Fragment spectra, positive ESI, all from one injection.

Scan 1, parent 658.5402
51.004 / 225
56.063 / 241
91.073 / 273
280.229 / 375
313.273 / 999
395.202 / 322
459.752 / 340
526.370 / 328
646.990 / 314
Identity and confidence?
Ion formula probably C41H72NO5+.

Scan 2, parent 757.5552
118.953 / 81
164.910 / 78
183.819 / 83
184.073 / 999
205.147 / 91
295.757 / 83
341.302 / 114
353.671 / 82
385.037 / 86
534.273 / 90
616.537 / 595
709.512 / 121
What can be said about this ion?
Ion formula probably C42H79NO8P+. Likely class: Glycerophospholipids. The selected precursor is its M+1 isotope peak. (p = 0.88).

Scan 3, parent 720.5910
184.073 / 999 (C5H15NO4P+)
720.587 / 72 (C40H83NO7P+ precursor)
What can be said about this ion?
Likely formula C40H82NO7P ([M+H]+, ion C40H83NO7P+). Likely class: Glycerophospholipids. (p = 0.90).

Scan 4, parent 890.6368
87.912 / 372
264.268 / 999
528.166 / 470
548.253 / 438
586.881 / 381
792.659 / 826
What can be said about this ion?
Ion formula probably C48H92NO11S+.

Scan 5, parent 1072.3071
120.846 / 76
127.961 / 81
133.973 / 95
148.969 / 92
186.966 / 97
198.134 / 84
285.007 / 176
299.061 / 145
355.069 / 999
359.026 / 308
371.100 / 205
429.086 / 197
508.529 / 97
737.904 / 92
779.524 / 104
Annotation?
Reads as siloxane background ion. (p = 0.95).

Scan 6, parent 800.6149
184.073 / 999 (C5H15NO4P+)
800.614 / 60 (C45H87NO8P+ precursor)
Which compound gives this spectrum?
Ion formula probably C45H87NO8P+. Likely class: Glycerophospholipids. (p = 0.87).

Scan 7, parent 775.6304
184.073 / 999 (C5H15NO4P+)
185.076 / 184
186.077 / 57
Identity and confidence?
Probably SM 38:1;O3, C43H88N2O7P, as [M]+. (p = 0.85).

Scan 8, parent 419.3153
57.070 / 444 (C4H9+)
71.085 / 999 (C5H11+)
84.905 / 250
85.101 / 960 (C6H13+)
91.860 / 182
98.983 / 212
107.063 / 210
149.023 / 562 (C8H5O3+)
280.779 / 252
320.145 / 235
335.060 / 243
384.749 / 259
What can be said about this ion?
Ion formula probably C26H43O4+. The call may need more than this one scan. (p = 0.72).
Chance of each structure for C26H42O4 [M+H]+: Diisononyl phthalate, CC(C)CCCCCCOC(=O)c1ccccc1C(=O)OCCCCCCC(C)C: 19% | Maxacalcitol, C=C1C(=CC=C2CCCC3(C)C2CCC3C(C)OCCC(C)(C)O)CC(O)CC1O: 15% | Bis(3,5,5-trimethylhexyl) phthalate, CC(CCOC(=O)c1ccccc1C(=O)OCCC(C)CC(C)(C)C)CC(C)(C)C: 6% | Dinonyl phthalate, CCCCCCCCCOC(=O)c1ccccc1C(=O)OCCCCCCCCC: 4% | something else: 56%

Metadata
Source: Homo sapiens
Instrument: Thermo Q Exactive Orbitrap
Extract: butanol-methanol 1:1
Material: prostate cancer cells
Strain: CWR22res
Genotype: THEM6 overexpression
Run details: chromatography: Reversed phase; Acquity CSH C18 (100 x 2.1mm, 1.7um); condition: CWR22res_T6_OE
Study: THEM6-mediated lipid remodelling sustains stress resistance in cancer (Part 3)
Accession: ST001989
